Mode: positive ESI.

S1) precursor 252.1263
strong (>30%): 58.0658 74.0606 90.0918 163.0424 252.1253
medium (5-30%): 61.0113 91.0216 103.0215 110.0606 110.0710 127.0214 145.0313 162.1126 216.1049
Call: Tentative composition C10H22NO4S+. Retention 33 s.

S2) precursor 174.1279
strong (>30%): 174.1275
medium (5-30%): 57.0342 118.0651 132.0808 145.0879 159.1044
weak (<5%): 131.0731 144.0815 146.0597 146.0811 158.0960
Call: Peaks explained: 158.0960 C11H12N+, 144.0815 C10H10N+, 132.0808 C9H10N+, 118.0651 C8H8N+. [M+H]+ of C12H15N, probably 2,2,4-Trimethyl-1,2-dihydroquinoline, CC1=CC(C)(C)Nc2ccccc21. Retention 85 s.
Candidates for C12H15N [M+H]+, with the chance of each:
- 2,2,4-Trimethyl-1,2-dihydroquinoline, CC1=CC(C)(C)Nc2ccccc21 0.77
- other 0.23

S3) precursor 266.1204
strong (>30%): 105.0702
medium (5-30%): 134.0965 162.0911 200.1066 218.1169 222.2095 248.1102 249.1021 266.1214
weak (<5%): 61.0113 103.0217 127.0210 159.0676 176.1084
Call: Tentative composition C14H20NO2S+. Retention 135 s.

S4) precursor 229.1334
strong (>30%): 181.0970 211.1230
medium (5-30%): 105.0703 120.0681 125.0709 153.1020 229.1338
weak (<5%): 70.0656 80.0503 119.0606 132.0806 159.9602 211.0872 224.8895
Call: C14H17N2O+; most likely C14H16N2O as [M+H]+. No structure assigned. Much of the strong signal is not assigned to this ion. Retention 147 s.

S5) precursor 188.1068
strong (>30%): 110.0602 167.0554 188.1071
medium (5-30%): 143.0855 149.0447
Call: C12H14NO+; most likely C12H13NO as [M+H]+. No structure assigned. Retention 211 s.

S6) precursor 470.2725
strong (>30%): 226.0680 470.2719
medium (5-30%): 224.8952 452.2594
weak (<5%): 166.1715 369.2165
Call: Composition C22H41NNaO8+; not identified further. Another ion of the same compound would help confirm this. Retention 308 s.

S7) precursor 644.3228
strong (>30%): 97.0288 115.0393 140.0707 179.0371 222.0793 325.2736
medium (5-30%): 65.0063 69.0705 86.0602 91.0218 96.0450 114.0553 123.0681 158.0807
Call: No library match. No confident formula. By mass alone: 140.0707 C7H10NO2+, 115.0393 C5H7O3+, 114.0553 C5H8NO2+, 97.0288 C5H5O2+, 96.0450 C5H6NO+. Retention 325 s.

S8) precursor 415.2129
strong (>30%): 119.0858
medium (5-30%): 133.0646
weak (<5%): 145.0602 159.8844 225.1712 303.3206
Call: Tentative composition C24H31O6+. A better scan would help confirm this. Retention 329 s.
Candidates, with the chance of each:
- Schizandrin, COc1cc2c(c(OC)c1OC)-c1c(cc(OC)c(OC)c1OC)CC(C)(O)C(C)C2 as [M+H-H2O]+ 0.14
- CCc1ccc(C2OC3COC(c4ccc(CC)cc4)OC3C(C(O)CO)O2)cc1 as [M+H]+ 0.04
- Dimethyldibenzylidene sorbitol, Cc1ccc(C2OC3COC(c4ccc(C)c(C)c4)OC3C(C(O)CO)O2)cc1C as [M+H]+ 0.03
- other 0.79

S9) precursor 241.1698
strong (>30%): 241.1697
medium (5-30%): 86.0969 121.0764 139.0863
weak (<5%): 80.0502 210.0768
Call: Fragments: 121.0764 C7H9N2+, 86.0969 C5H12N+, 80.0502 C5H6N+. C16H21N2+; most likely C16H20N2 as [M+H]+. No structure assigned. Retention 333 s.

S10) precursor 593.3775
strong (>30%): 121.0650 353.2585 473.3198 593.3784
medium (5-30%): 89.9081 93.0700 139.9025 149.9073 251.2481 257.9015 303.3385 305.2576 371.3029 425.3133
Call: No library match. No confident formula. By mass alone: 121.0650 C8H9O+, 93.0700 C7H9+. Retention 347 s.

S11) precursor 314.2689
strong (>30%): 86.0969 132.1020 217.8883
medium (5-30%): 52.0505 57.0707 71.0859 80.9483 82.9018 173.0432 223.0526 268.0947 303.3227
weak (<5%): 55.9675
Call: [M+H]+ of C18H35NO3: N-palmitoylglycine, CCCCCCCCCCCCCCCC(=O)NCC(=O)O, or an isomer much like it. A better scan would help confirm this. Retention 350 s.
Candidates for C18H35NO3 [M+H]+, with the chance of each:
- N-palmitoylglycine, CCCCCCCCCCCCCCCC(=O)NCC(=O)O 0.93
- other 0.07

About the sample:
Organism or sample type: Escherichia coli
Instrument: Q Exactive HF
Preparation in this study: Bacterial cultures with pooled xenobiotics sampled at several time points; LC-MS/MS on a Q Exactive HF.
Sample metadata: method: Q Exactive HF; time: time point 7
Dataset: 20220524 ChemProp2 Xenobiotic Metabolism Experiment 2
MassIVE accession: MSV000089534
